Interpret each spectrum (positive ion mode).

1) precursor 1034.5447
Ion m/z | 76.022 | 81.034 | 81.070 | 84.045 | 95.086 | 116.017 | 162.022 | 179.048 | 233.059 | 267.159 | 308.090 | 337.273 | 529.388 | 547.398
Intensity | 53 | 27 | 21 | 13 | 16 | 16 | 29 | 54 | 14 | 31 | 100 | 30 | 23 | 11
Small ions: 95.086 C7H11+, 84.045 C4H6NO+, 81.070 C6H9+, 81.034 C5H5O+. Collision energy 27.5.

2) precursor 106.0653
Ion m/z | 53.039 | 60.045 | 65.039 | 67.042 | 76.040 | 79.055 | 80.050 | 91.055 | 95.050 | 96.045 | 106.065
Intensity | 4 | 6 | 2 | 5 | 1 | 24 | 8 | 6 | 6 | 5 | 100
ann | C4H5+ | - | C5H5+ | - | - | C6H7+ | C5H6N+ | - | - | - | C7H8N+ precursor
Likely formula C7H7N ([M+H]+, ion C7H8N+). Collision energy 27.5.

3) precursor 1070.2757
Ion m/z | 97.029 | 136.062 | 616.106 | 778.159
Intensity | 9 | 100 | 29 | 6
Small ions: 136.062 C5H6N5+, 97.029 C5H5O2+. Commonly read as 136.062 (protonated adenine), though other structures fit. Collision energy 27.5.

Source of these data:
Source given for the study: Polygonatum cyrtonema
Instrument: Q Exactive
Study: Reference metabolome of Polygonatum cyrtonema, several tissues, redundant spectra removed
